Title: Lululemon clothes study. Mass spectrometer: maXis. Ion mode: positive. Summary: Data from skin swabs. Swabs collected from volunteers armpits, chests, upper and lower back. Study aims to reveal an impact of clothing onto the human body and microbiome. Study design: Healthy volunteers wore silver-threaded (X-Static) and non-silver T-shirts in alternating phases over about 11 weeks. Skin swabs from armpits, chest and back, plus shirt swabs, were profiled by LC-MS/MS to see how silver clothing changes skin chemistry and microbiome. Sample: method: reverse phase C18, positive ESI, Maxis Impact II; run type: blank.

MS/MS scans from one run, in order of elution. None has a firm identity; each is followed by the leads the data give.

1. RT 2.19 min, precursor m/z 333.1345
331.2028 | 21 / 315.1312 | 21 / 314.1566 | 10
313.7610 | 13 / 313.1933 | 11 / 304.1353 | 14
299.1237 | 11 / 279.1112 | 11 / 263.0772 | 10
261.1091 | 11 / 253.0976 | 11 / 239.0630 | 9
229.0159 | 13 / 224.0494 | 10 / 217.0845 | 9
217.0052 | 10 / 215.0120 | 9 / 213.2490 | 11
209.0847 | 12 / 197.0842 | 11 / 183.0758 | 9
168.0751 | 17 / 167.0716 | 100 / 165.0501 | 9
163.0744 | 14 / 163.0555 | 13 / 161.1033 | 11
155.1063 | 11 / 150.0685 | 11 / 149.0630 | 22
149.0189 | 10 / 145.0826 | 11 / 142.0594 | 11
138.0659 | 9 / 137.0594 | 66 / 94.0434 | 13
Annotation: Ion formula probably C18H21O6+. Much of the strong signal is not assigned to this ion.

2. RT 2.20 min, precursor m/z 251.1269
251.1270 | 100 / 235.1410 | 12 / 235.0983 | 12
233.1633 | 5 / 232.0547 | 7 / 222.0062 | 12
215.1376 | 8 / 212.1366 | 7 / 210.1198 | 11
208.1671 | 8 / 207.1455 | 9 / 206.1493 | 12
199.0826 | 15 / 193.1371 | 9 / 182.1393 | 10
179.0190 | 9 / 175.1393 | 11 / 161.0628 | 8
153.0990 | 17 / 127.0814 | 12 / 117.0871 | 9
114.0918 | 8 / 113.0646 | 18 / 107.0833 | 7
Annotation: Ion formula probably C12H20NaO4+. A better scan would help confirm this. Much of the strong signal is not assigned to this ion.

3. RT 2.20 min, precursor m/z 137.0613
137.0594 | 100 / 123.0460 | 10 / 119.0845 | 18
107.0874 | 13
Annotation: Ion formula probably C8H9O2+. A better scan would help confirm this.

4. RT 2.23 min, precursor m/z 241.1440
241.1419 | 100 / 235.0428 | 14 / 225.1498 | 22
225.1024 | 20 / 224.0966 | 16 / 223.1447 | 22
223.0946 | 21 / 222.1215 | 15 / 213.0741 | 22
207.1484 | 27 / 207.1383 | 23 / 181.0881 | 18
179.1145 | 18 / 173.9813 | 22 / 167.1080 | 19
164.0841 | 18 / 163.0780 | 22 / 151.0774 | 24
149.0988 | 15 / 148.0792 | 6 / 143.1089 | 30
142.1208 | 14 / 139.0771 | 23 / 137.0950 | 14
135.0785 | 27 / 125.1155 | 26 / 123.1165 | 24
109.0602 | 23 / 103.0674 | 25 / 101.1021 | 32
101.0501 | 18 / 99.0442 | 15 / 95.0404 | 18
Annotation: Ion formula probably C13H21O4+. A better scan would help confirm this. Much of the strong signal is not assigned to this ion.

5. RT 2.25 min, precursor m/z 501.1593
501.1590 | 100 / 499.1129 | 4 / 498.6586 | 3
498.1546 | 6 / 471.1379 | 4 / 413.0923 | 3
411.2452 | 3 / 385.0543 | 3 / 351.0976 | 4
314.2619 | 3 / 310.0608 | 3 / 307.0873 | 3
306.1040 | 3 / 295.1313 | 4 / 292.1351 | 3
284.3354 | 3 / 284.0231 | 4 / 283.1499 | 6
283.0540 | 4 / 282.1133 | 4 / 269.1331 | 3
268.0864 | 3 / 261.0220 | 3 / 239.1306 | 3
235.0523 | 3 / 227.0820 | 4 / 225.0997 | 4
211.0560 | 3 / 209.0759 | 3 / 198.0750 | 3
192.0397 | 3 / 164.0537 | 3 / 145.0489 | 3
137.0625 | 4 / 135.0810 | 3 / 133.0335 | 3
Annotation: Ion formula C20H30NaO13+; adduct and structure open. Another ion of the same compound would help confirm this. (p = 0.91).
Assigned peaks: 135.0810 C9H11O+; 239.1306 C13H19O4+; 283.1499 C13H24NaO5+; 307.0873 C8H19O12+; 501.1590 precursor

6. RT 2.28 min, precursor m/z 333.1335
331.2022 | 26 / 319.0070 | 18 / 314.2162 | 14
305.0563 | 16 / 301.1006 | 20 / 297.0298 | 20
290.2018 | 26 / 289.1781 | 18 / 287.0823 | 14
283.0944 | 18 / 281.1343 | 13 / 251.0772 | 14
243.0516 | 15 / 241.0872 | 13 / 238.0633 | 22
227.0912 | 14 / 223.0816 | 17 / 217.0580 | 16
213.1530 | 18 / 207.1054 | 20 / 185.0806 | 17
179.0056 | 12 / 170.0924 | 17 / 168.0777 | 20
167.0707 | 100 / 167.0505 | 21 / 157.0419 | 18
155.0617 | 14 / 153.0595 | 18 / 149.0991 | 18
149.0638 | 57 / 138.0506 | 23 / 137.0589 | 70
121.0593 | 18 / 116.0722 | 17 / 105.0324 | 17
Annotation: Ion formula probably C18H21O6+. Much of the strong signal is not assigned to this ion.

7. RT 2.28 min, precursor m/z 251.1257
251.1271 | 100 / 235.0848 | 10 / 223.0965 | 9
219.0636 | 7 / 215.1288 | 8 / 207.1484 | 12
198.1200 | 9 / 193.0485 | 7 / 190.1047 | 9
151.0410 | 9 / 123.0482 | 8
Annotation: Ion formula probably C12H20NaO4+. A better scan would help confirm this.

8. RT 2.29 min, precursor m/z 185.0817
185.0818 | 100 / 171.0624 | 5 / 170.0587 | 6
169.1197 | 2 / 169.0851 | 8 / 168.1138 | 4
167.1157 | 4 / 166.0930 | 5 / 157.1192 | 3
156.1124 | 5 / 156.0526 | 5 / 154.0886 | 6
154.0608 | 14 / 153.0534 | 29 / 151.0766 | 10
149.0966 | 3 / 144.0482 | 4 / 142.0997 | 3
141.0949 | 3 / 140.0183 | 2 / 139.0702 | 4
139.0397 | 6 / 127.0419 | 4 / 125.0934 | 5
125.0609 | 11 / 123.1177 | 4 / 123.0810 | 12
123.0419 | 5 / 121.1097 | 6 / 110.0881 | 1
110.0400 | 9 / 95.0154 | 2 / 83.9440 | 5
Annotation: Ion formula C9H13O4+; adduct and structure open. Possibly formed in the source.

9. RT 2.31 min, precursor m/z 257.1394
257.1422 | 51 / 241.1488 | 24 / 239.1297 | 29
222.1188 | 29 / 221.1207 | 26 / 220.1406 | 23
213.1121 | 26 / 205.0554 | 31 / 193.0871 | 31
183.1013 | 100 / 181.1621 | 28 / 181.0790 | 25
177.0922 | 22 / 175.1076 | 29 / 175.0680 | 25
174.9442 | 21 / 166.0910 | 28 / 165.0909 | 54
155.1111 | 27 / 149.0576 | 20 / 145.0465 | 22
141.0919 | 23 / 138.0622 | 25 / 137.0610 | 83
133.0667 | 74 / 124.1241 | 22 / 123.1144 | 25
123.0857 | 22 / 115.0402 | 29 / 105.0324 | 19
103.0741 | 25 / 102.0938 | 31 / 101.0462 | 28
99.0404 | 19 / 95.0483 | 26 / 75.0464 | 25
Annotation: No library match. No formula scored well. Mass differences fit H2O to 239.1297, 2 H2O to 221.1207.

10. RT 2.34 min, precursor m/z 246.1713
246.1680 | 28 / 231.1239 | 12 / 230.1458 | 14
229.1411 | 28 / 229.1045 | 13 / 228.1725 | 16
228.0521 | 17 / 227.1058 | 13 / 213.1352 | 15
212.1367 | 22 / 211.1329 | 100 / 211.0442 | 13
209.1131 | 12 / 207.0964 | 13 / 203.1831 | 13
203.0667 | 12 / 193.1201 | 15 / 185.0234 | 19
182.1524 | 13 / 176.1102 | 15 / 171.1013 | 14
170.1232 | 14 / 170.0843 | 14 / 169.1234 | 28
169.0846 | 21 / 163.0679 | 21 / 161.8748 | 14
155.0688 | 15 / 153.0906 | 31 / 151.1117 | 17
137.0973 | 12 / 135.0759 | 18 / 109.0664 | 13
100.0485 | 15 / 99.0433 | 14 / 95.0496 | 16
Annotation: Ion formula probably C12H24NO4+. (p = 0.57).
Assigned peaks: 95.0496 C6H7O+; 99.0433 C5H7O2+; 109.0664 C7H9O+; 137.0973 C9H13O+; 151.1117 C10H15O+; 153.0906 C9H13O2+; 169.0846 C9H13O3+; 169.1234 C10H17O2+; 171.1013 C9H15O3+; 182.1524 C11H20NO+; 193.1201 C12H17O2+; 211.1329 C12H19O3+; 229.1411 C12H21O4+; 246.1680 precursor

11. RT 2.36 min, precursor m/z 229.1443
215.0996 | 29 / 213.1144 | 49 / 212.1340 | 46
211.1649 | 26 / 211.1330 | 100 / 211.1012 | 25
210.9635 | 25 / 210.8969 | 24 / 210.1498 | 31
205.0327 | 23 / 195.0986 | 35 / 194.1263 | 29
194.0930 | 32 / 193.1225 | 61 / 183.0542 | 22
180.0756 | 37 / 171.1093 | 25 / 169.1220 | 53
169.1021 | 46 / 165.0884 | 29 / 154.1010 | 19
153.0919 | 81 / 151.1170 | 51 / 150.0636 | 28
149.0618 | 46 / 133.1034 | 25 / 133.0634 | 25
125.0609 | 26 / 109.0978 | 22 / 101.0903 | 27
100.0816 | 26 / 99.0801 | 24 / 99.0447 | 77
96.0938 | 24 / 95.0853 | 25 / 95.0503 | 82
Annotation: Ion formula probably C12H21O4+.

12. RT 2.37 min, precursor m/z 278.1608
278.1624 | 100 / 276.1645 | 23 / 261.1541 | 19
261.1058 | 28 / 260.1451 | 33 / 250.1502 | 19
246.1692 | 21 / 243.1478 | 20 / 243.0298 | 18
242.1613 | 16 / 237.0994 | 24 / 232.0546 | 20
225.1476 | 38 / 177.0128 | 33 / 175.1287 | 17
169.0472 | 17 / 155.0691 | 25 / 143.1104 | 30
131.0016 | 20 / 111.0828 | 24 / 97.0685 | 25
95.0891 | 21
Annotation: Ion formula probably C12H24NO6+. Another ion of the same compound would help confirm this. Much of the strong signal is not assigned to this ion.

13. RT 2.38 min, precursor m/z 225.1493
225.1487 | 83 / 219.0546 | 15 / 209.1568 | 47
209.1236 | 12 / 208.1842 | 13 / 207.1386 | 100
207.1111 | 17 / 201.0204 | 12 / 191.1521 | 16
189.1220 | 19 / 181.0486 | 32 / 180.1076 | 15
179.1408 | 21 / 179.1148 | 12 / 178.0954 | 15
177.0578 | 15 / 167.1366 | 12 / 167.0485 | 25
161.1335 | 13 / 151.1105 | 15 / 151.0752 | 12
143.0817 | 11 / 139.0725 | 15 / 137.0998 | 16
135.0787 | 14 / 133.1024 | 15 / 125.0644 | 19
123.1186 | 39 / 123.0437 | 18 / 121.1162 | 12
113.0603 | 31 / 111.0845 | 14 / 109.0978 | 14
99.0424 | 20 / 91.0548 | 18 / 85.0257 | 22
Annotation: Ion formula probably C13H21O3+.

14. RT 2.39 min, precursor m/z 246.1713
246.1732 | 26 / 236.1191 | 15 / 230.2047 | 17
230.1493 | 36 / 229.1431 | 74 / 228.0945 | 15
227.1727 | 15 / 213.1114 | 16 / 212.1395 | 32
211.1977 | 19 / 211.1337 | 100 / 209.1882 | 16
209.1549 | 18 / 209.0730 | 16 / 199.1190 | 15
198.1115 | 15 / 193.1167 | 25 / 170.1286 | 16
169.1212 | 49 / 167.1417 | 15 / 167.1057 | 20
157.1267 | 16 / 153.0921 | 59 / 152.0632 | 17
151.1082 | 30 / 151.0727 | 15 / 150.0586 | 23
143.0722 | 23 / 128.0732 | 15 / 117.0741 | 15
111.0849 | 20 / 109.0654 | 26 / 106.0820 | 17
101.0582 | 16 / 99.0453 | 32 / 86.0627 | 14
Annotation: Ion formula probably C12H24NO4+.

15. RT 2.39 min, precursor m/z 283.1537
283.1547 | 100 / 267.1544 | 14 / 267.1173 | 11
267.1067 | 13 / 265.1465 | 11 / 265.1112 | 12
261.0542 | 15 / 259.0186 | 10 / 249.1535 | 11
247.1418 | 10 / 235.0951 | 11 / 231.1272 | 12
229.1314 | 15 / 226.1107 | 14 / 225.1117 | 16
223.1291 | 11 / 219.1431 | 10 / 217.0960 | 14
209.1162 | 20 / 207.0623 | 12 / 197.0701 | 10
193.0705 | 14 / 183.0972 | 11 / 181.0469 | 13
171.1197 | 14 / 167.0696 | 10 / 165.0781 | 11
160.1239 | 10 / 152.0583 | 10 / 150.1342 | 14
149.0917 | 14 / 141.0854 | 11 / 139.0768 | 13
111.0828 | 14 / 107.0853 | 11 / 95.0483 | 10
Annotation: Ion formula probably C15H23O5+. Much of the strong signal is not assigned to this ion.

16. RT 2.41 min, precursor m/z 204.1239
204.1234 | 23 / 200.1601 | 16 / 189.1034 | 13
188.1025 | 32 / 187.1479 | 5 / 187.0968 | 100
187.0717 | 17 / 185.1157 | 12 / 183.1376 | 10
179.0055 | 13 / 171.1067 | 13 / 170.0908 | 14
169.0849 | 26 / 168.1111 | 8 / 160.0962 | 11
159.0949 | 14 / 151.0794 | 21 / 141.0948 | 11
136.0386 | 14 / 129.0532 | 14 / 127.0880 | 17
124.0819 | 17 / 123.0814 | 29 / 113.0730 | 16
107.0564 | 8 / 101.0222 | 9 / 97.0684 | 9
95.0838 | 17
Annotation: Ion formula probably C9H18NO4+.
